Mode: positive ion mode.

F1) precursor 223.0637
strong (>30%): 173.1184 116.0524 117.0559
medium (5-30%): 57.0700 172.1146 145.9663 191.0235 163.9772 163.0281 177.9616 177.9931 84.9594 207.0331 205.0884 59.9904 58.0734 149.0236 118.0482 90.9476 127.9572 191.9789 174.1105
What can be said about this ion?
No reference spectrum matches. No formula scored well. Retention 13.9 min.

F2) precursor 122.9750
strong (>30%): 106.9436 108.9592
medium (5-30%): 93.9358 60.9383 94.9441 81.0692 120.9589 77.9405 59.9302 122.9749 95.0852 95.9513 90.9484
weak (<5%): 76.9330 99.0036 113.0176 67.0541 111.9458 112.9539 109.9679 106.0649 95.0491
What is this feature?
Likely inorganic or metal-containing ion. Confidence 0.80. Retention 13.9 min.

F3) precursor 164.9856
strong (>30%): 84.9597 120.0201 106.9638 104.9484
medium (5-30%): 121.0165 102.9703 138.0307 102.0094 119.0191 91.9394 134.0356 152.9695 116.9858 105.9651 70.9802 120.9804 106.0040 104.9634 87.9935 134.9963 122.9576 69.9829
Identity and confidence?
Likely inorganic or metal-containing ion. Confidence 0.80. Retention 13.9 min.

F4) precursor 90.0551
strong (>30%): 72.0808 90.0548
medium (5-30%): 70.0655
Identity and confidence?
The ion is C3H8NO2+. Retention 13.9 min.

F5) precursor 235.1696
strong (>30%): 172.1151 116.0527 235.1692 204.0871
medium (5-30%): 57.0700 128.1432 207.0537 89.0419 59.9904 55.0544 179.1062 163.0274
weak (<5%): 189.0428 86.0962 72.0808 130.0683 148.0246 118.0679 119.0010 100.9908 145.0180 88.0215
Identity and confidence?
Ion formula probably C15H23O2+. Much of the strong signal is not assigned to this ion. Retention 13.9 min.

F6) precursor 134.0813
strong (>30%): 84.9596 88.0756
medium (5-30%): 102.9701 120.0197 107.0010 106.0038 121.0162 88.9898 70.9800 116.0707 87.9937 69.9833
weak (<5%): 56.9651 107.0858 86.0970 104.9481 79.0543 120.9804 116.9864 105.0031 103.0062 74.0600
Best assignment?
The ion is C5H12NO3+. A better scan would help confirm this. Much of the strong signal is not assigned to this ion. Retention 14.0 min.

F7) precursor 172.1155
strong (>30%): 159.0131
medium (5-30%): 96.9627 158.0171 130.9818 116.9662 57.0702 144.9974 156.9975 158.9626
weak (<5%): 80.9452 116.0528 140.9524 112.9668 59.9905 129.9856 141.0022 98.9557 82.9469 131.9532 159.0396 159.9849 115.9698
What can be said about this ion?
The ion is C9H18NS+. May be an in-source fragment. Much of the strong signal is not assigned to this ion. Retention 13.9 min.

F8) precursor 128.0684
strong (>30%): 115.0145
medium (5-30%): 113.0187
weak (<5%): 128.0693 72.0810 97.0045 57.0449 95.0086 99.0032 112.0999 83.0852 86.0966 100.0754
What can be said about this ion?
The ion is C4H11NNaO2+. Another ion of the same compound would help confirm this. Much of the strong signal is not assigned to this ion. Retention 13.9 min.

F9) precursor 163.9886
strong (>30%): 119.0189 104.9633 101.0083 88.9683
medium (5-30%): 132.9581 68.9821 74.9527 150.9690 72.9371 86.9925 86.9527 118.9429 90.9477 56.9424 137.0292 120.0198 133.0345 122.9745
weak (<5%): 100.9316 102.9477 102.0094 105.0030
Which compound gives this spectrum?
Likely inorganic or metal-containing ion. Confidence 0.80. Retention 14.0 min.

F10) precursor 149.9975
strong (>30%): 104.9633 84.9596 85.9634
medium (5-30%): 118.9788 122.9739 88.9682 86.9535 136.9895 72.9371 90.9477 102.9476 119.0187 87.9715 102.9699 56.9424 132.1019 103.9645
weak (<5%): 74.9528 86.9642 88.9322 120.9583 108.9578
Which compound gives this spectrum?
Likely inorganic or metal-containing ion. Confidence 0.80. Retention 14.0 min.

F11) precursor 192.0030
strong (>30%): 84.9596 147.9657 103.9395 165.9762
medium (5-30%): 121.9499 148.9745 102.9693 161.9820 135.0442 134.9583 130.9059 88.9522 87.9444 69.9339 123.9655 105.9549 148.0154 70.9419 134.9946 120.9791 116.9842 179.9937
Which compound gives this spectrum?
Likely inorganic or metal-containing ion. Confidence 0.80. Retention 13.9 min.

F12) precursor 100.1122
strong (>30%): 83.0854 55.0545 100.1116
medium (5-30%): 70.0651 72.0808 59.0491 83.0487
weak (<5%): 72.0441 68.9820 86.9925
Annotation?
[M+H]+ of C6H13N; best candidate, uncertain: Cyclohexylamine, NC1CCCCC1. Class: Organonitrogen compounds. Confidence 0.61. Retention 13.9 min.
Peak formulas, by exact mass: m/z 55.0545 C4H7+ loss of C2H7N; m/z 70.0651 C4H8N+ loss of C2H6; m/z 72.0808 C4H10N+ loss of C2H4; m/z 83.0854 C6H11+ loss of NH3; m/z 100.1116 C6H14N+ (precursor)
Ranked candidates for C6H13N [M+H]+: Cyclohexylamine, NC1CCCCC1 61%; not listed 39%

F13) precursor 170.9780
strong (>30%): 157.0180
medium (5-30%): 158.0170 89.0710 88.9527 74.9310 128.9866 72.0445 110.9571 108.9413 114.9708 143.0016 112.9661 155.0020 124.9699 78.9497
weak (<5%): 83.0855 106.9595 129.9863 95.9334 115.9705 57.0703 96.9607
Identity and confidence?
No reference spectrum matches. No formula scored well. Losses from the precursor: C2H4O2 to 110.9571. Retention 13.9 min.

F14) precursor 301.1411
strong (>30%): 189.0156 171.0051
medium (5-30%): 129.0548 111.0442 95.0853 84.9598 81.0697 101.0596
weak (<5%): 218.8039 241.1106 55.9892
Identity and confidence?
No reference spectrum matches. Tentative formulas, best first: C11H26O7P+ (84% of fragment height); C16H22NaO4+ (84% of fragment height). The first would be C11H25O7P as [M+H]+. If C11H26O7P+: fragments: 189.0156 C3H10O7P+, 171.0051 C3H8O6P+, 129.0548 C6H9O3+, 111.0442 C6H7O2+, 101.0596 C5H9O2+, 95.0853 C7H11+, 81.0697 C6H9+. Retention 13.9 min.

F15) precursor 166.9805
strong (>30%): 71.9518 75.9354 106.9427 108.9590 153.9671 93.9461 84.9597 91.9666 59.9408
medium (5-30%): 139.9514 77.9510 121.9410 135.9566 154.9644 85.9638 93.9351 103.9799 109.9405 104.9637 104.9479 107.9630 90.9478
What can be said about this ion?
Likely inorganic or metal-containing ion. Confidence 0.80. Retention 14.0 min.

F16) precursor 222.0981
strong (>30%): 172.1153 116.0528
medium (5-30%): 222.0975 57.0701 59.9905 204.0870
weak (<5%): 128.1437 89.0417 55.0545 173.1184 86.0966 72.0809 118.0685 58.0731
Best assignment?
[M+H]+ of C9H19NOS2; best candidate, uncertain: hydroxy N,N-dibutylcarbamodithioate, CCCCN(CCCC)C(=S)SO. Confidence 0.60. Retention 13.9 min.
Peak formulas, by exact mass: m/z 57.0701 C4H9+ loss of C5H11NOS2; m/z 59.9905 CH2NS+ loss of C8H18OS; m/z 116.0528 C5H10NS+ loss of C4H10OS; m/z 128.1437 C8H18N+ loss of CH2OS2; m/z 172.1153 C9H18NS+ loss of H2OS; m/z 204.0870 C9H18NS2+ loss of H2O; m/z 222.0975 C9H20NOS2+ (precursor)
Ranked candidates for C9H19NOS2 [M+H]+: hydroxy N,N-dibutylcarbamodithioate, CCCCN(CCCC)C(=S)SO 60%; not listed 40%

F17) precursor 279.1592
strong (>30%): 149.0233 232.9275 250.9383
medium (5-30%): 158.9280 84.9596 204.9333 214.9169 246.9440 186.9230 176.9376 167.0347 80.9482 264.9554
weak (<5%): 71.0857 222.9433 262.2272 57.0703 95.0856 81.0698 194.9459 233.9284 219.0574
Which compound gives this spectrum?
C16H23O4+; most likely C16H22O4 as [M+H]+. No structure assigned. Much of the strong signal is not assigned to this ion. Retention 14.0 min.

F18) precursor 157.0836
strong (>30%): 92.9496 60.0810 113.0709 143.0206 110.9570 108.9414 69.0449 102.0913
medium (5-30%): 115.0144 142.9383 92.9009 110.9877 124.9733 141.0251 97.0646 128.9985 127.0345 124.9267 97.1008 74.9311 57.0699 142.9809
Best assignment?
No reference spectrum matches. No formula scored well. Retention 13.9 min.

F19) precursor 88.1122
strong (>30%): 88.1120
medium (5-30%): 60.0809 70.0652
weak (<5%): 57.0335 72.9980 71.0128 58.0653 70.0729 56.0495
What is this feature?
C5H14N+; most likely C5H13N as [M+H]+. No structure assigned. Retention 14.0 min.

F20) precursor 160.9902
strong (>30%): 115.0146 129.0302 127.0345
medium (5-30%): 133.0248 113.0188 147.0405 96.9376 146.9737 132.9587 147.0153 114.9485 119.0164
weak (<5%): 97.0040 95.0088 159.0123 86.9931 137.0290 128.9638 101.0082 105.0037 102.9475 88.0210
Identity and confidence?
Likely magnesium adduct ion: MgC7H5OS+. Confidence 0.63. Retention 14.0 min.

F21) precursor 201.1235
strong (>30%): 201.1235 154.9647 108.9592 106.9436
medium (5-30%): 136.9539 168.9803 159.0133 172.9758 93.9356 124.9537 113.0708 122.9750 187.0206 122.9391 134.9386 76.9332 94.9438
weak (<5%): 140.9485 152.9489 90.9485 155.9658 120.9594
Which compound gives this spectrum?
Likely inorganic or metal-containing ion. Confidence 0.80. Retention 13.9 min.

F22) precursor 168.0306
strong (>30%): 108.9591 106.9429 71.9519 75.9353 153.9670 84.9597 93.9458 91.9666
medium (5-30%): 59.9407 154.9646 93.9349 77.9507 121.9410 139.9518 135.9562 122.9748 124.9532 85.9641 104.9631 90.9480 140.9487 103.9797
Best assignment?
Likely inorganic or metal-containing ion. Confidence 0.80. Retention 13.9 min.

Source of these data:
Source: Mus musculus
Mass spectrometer: Q Exactive HF
Study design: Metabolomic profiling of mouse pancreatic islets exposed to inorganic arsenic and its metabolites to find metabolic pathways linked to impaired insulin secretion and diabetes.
Material: pancreatic islets
Project: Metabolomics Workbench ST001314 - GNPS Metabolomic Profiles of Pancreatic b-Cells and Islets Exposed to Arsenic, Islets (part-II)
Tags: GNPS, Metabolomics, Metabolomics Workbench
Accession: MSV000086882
